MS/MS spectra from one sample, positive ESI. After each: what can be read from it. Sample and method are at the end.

{"Id": "F1", "PrecMz": 171.1744, "msms": {"97.1012": [50, "C7H13+ (C4H10O lost)"], "89.0712": 100, "83.0858": [59, "C6H11+ (C5H12O lost)"], "73.0291": 12, "72.0449": 62, "71.0861": [11, "C5H11+ (C6H12O lost)"], "69.0705": [74, "C5H9+ (C6H14O lost)"], "57.0705": [28, "C4H9+ (C7H14O lost)"], "57.0342": [15, "C3H5O+ (C8H18 lost)"], "55.0549": [66, "C4H7+ (C7H16O lost)"]}}
Interpretation: Ion C11H23O+, likely [M+H]+ of C11H22O; structure open. Elutes at 7 s.

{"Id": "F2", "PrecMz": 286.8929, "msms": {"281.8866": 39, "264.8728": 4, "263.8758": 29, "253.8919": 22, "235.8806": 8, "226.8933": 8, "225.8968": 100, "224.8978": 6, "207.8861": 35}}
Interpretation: Likely inorganic or metal-containing ion. Elutes at 14 s.

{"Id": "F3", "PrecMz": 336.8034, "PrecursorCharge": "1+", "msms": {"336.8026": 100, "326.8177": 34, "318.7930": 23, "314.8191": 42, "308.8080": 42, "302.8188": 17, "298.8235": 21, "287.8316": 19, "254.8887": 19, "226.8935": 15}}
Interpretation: Likely inorganic or metal-containing ion. Elutes at 14 s.

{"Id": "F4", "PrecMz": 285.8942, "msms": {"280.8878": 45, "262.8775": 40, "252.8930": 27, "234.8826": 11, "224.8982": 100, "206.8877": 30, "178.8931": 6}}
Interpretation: Likely inorganic or metal-containing ion. Elutes at 14 s.

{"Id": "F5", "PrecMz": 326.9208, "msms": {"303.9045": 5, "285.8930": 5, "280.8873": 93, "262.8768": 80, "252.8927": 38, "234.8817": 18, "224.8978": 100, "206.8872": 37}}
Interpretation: Likely inorganic or metal-containing ion. Elutes at 15 s.

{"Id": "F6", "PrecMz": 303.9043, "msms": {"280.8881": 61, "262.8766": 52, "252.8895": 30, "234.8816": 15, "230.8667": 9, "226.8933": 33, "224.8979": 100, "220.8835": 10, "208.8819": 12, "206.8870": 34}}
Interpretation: Likely inorganic or metal-containing ion. Elutes at 15 s.

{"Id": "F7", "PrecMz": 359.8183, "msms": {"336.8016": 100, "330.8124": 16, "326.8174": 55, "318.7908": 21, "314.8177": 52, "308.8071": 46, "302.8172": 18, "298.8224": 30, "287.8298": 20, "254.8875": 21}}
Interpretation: Likely inorganic or metal-containing ion. Elutes at 15 s.

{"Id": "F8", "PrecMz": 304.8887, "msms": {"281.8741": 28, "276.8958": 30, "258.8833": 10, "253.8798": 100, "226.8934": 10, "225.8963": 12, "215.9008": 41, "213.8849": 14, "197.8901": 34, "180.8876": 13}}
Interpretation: Likely inorganic or metal-containing ion. Elutes at 15 s.

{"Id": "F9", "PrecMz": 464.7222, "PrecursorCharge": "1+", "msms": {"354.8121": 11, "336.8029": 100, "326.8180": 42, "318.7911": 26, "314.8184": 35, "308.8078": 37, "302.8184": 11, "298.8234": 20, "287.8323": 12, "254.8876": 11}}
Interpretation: Likely inorganic or metal-containing ion. Elutes at 16 s.

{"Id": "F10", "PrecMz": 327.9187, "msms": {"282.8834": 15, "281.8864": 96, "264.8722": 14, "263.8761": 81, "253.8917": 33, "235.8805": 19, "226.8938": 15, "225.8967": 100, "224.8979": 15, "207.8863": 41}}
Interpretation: Likely inorganic or metal-containing ion. Elutes at 16 s.

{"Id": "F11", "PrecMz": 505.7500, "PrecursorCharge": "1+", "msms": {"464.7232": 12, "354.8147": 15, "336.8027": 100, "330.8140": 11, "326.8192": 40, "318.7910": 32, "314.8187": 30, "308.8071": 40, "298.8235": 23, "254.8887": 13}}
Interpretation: Likely inorganic or metal-containing ion. Elutes at 16 s.

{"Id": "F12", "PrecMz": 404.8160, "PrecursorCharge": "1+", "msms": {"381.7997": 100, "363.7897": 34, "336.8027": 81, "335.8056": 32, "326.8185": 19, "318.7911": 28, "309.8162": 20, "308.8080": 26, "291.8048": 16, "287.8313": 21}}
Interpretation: Likely inorganic or metal-containing ion. Elutes at 16 s.

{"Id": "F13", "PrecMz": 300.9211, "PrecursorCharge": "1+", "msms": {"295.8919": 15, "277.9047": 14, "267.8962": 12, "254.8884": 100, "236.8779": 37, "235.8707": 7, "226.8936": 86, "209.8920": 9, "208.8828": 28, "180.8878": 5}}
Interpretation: Likely inorganic or metal-containing ion. Elutes at 16 s.

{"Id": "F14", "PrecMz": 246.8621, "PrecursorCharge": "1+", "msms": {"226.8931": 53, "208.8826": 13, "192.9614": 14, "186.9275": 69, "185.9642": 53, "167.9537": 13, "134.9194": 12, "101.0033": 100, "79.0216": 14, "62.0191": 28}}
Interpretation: Likely inorganic or metal-containing ion. A better scan would help confirm this. Elutes at 17 s.

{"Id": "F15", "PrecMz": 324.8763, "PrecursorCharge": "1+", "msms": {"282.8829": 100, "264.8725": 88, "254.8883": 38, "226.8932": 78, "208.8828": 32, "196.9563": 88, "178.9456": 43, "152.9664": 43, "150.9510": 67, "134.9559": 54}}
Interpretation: Likely inorganic or metal-containing ion. Elutes at 17 s.

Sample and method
Acquired on: LTQ Orbitrap
Preparation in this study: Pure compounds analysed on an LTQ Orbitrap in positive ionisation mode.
Material: pure plant-derived natural compound
Method: LTQ Orbitrap, positive mode
Run type: standard
Project: MSMS-Chooser-[PF021361-STds]
